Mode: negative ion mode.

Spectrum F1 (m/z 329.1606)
[54.0630,19%]
[59.0139,100%] C2H3O2-
[70.0035,18%]
[87.0089,41%] C3H3O3-
[129.9873,18%]
[143.0712,38%] C7H11O3-
[173.1278,20%]
[329.1611,56%] C16H25O7- precursor
Result: Ion formula probably C16H25O7-. This scan alone may not settle the call. Confidence 0.74. The spectrum may be mixed. Observed at 11.7 min. CE 30.

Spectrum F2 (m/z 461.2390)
[57.0344,13%] C3H5O-
[59.0138,100%] C2H3O2-
[79.0656,12%]
[109.8809,13%]
[111.0824,13%] C7H11O-
[113.0606,24%] C6H9O2-
[296.3086,14%]
[332.1541,12%]
Result: Ion formula probably C22H37O10-. This scan alone may not settle the call. Confidence 0.88. Observed at 11.7 min. CE 30.

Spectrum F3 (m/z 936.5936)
[109.1201,7%]
[141.0170,100%] C4H6NaO4-
[201.0160,9%]
[355.0760,8%]
[504.6151,7%]
Result: Ion formula probably C49H88NNaO12P-. Another ion of the same compound would help confirm this. Confidence 0.54. Observed at 11.8 min. CE 30.

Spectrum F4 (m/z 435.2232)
[59.0139,100%] C2H3O2-
[65.8839,43%]
[97.0655,68%] C6H9O-
[99.0449,66%] C5H7O2-
[113.0607,58%] C6H9O2-
[256.0593,53%]
[374.3225,49%]
Result: Ion formula probably C20H35O10-. Confidence 0.65. Observed at 11.7 min. CE 30.

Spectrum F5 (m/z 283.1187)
[57.0345,100%] C3H5O-
[83.0500,67%] C5H7O-
[99.0452,95%] C5H7O2-
[239.2023,72%]
Result: Ion formula C14H19O6-; adduct and structure open. This scan alone may not settle the call. Confidence 0.93. The spectrum may be mixed. Observed at 11.7 min. CE 30.

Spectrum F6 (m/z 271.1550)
[58.9573,40%]
[59.0140,100%] C2H3O2-
[71.0137,44%] C3H3O2-
[73.0295,46%] C3H5O2-
[87.0089,77%] C3H3O3-
[183.1028,38%] C10H15O3- (C4H8O2 lost)
[227.1300,57%]
[271.1560,58%] C14H23O5- precursor
Result: Ion formula probably C14H23O5-. Confidence 0.67. The spectrum may be mixed. Observed at 11.7 min. CE 30.

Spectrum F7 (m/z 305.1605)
[57.0349,18%] C3H5O-
[59.0138,100%] C2H3O2-
[97.0661,20%] C6H9O-
[113.0608,42%] C6H9O2-
[141.0171,36%]
[168.1938,18%]
[201.7587,18%]
Result: Ion formula C14H25O7-; adduct and structure open. This scan alone may not settle the call. Confidence 0.95. Observed at 11.7 min. CE 30.

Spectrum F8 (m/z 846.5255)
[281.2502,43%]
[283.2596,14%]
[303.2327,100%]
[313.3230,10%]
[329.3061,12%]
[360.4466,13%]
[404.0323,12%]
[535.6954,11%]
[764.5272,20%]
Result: Ion formula probably C45H78NNaO10P-. Another ion of the same compound would help confirm this. Observed at 11.7 min. CE 30.

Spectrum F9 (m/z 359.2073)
[52.9726,9%]
[59.0138,100%] C2H3O2-
[86.1914,9%]
[87.0089,17%] C3H3O3-
Result: Ion formula C18H31O7-; adduct and structure open. Confidence 0.97. The spectrum may be mixed. Observed at 11.7 min. CE 30.

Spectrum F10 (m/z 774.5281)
[143.0482,6%] C3H12O4P-
[267.2328,100%] C17H31O2-
[267.2656,7%]
[268.2377,15%]
[269.2491,27%] C17H33O2-
[279.2328,90%] C18H31O2-
[279.2687,10%] C19H35O-
[280.2378,6%]
[466.4178,6%]
Result: A weak lead: PE 34:2, C39H74NO8P, [M+CH3COO]-. Another ion of the same compound would help confirm this. Confidence 0.58. Observed at 11.7 min. CE 30.

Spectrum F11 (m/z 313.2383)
[59.0138,100%] C2H3O2-
[62.0804,18%]
[87.0086,23%] C3H3O3-
[91.0224,38%]
[150.8872,15%]
[273.0229,12%]
[313.2368,66%] C18H33O4- precursor
Result: Ion formula probably C18H33O4-. Confidence 0.57. The spectrum may be mixed. Observed at 11.7 min. CE 30.

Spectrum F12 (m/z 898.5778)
[141.0175,100%] C4H6NaO4-
[153.7012,33%]
[490.0687,41%]
Result: Ion formula probably C46H86NNaO12P-. Another ion of the same compound would help confirm this. Confidence 0.74. Observed at 11.8 min. CE 30.

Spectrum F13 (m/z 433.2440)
[57.0349,21%] C3H5O-
[59.0138,100%] C2H3O2-
[87.0091,27%] C3H3O3-
[99.0451,29%] C5H7O2-
[113.0600,21%] C6H9O2-
[138.1843,19%]
[244.9771,29%]
Result: Ion formula probably C21H37O9-. Confidence 0.62. The spectrum may be mixed. Observed at 11.7 min. CE 30.

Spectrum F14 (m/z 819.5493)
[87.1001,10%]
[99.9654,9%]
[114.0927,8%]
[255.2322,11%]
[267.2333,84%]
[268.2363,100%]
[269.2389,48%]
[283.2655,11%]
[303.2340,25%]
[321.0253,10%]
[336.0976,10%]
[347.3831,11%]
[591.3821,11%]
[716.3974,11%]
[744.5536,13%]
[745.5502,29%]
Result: No annotation. The spectrum may be mixed. Observed at 11.7 min. CE 30.

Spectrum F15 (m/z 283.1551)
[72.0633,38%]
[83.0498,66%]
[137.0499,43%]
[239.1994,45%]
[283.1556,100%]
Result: Ion formula probably C15H23O5-. The spectrum may be mixed. Observed at 11.7 min. CE 30.

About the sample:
Sample origin: Caenorhabditis elegans
MS platform: Thermo Orbitrap ID-X Tribrid
Material: whole worms (day 1 adults)
Genotype: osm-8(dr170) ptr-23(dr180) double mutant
Medium: NGM plates with OP50, 51 mM NaCl
Method: negative mode lipidomics, C18
Time: day 1 adult
Sample: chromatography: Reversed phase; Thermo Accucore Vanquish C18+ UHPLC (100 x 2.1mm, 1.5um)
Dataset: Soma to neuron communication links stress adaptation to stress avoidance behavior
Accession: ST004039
